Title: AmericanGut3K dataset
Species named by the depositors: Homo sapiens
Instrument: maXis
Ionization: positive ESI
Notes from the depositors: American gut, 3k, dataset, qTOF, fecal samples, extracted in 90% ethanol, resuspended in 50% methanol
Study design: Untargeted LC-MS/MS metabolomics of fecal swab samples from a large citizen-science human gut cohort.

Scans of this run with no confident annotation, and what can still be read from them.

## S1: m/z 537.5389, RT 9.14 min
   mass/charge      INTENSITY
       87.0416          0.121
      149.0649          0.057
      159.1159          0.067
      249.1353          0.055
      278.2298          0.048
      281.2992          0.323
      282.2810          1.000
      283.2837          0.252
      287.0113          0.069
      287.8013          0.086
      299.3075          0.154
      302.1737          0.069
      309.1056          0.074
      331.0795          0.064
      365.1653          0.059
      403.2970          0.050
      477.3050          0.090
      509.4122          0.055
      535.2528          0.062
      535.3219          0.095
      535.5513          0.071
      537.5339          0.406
Best ion formula, uncertain: C34H69N2O2+. This scan alone may not settle the call.

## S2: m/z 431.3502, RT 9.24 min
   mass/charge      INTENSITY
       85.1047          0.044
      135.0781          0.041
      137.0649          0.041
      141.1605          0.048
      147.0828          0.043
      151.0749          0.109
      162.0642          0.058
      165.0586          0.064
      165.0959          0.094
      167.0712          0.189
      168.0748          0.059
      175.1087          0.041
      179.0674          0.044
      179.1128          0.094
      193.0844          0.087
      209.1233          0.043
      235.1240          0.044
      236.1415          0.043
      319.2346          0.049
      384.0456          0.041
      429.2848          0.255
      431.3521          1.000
Composition C28H47O3+; not identified further. This scan alone may not settle the call.

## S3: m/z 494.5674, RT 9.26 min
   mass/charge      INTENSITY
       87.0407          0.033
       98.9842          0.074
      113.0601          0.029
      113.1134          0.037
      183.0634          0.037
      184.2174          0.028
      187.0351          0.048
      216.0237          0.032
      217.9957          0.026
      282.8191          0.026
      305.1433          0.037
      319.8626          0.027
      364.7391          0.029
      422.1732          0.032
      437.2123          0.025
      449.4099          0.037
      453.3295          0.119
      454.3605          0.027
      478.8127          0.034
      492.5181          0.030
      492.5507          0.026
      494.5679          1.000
Best ion formula, uncertain: C34H72N+. This scan alone may not settle the call.

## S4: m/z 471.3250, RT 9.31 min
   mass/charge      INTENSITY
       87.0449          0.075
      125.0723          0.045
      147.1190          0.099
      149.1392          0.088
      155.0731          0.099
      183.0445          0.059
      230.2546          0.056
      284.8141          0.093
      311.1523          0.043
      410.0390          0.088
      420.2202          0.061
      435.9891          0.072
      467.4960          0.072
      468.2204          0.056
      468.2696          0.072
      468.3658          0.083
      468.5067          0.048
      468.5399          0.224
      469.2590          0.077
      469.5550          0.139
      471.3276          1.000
Low-mass fragments fit 149.1392 C5H17N4O+, 87.0449 C4H7O2+.

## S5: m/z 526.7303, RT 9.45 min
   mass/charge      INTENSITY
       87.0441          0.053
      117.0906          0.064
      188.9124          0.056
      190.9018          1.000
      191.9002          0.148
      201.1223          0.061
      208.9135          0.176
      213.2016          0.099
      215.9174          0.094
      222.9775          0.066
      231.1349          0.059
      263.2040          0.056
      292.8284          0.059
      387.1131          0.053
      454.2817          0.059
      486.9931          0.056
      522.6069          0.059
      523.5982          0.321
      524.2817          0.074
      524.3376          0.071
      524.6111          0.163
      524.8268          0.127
Likely inorganic or metal-containing ion. This scan alone may not settle the call. Confidence 0.58.

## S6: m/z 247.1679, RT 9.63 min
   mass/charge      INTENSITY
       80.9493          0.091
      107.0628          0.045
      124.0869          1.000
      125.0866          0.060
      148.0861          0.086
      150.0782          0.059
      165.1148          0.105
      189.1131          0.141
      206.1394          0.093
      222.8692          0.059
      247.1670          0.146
Best ion formula, uncertain: C12H19N6+. Confidence 0.74.
Peak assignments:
- m/z 124.0869 C6H10N3+
- m/z 148.0861 C8H10N3+ (loss of C4H9N3)
- m/z 189.1131 C10H13N4+ (loss of C2H6N2)
- m/z 206.1394 C10H16N5+ (loss of C2H3N)
- m/z 247.1670 C12H19N6+ (precursor)

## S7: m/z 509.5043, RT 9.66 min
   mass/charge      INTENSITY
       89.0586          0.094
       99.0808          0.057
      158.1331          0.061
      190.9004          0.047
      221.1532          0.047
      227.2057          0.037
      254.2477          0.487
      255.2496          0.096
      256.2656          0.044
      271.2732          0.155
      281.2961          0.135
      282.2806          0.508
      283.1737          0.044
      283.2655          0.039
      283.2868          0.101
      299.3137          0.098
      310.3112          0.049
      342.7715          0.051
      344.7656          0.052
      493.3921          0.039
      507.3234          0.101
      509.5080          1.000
Low-mass fragments fit 99.0808 C6H11O+, 89.0586 C4H9O2+.

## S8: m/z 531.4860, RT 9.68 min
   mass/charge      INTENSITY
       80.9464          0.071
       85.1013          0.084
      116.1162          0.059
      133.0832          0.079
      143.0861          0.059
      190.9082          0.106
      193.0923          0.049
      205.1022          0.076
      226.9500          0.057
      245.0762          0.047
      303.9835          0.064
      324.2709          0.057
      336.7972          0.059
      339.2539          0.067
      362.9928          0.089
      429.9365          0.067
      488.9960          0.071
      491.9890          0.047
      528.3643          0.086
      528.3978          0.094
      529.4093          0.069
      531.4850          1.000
Best ion formula, uncertain: C32H64N2NaO2+. This ion alone may not settle the call.

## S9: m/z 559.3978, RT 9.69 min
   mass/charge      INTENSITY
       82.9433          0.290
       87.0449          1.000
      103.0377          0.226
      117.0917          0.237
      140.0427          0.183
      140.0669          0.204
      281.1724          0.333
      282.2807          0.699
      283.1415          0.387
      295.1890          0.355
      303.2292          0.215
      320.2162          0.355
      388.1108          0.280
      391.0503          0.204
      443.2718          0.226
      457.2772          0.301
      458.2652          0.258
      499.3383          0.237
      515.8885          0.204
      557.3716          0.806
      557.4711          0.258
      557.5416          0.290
Low-mass fragments fit 117.0917 C6H13O2+, 87.0449 C4H7O2+.

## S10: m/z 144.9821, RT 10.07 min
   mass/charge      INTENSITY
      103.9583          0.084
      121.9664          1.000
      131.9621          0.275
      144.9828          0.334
Likely inorganic or metal-containing ion. Confidence 0.80.

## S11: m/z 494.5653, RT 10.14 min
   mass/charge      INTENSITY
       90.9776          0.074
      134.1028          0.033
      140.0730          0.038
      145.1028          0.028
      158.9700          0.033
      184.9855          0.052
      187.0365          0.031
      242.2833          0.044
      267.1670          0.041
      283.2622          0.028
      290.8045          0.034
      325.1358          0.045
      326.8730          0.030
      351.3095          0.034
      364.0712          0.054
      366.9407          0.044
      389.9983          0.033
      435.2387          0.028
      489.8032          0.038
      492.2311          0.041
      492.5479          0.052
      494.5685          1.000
Best ion formula, uncertain: C34H72N+.

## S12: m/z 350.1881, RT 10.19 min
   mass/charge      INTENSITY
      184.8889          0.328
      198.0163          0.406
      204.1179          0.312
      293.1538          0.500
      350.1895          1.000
Best ion formula, uncertain: C21H24N3O2+. This scan alone may not settle the call.

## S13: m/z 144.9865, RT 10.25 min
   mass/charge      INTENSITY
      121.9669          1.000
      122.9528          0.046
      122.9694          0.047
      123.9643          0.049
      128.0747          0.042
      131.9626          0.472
Likely inorganic or metal-containing ion. Confidence 0.80.

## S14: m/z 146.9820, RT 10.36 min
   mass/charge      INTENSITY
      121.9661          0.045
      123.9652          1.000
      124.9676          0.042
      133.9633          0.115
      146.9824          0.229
Likely inorganic or metal-containing ion. Confidence 0.80.

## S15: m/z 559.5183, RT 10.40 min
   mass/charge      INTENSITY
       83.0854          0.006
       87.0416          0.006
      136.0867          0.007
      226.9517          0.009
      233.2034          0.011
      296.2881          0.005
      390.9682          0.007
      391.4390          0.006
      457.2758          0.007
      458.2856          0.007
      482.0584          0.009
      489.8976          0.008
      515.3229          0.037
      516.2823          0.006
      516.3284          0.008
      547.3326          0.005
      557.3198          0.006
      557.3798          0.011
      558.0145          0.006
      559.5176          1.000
Best ion formula, uncertain: C34H68N2NaO2+. This ion alone may not settle the call.

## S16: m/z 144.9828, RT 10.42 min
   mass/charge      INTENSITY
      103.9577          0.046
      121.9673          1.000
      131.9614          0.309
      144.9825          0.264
Likely inorganic or metal-containing ion. Confidence 0.80.

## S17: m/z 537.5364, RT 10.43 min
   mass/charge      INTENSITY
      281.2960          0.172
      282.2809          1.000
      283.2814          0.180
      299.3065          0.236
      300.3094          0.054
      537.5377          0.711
Composition C34H69N2O2+; not identified further. This scan alone may not settle the call.

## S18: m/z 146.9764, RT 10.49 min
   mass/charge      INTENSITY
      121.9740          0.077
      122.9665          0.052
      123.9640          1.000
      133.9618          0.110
Likely inorganic or metal-containing ion. Confidence 0.80.

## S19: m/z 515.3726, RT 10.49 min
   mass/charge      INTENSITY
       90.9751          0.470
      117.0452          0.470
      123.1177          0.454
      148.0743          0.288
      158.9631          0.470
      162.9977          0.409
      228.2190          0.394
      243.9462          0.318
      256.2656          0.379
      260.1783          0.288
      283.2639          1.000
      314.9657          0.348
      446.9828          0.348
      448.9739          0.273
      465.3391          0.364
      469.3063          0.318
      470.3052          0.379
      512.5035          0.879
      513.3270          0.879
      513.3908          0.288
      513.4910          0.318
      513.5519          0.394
Best ion formula, uncertain: C32H51O5+.
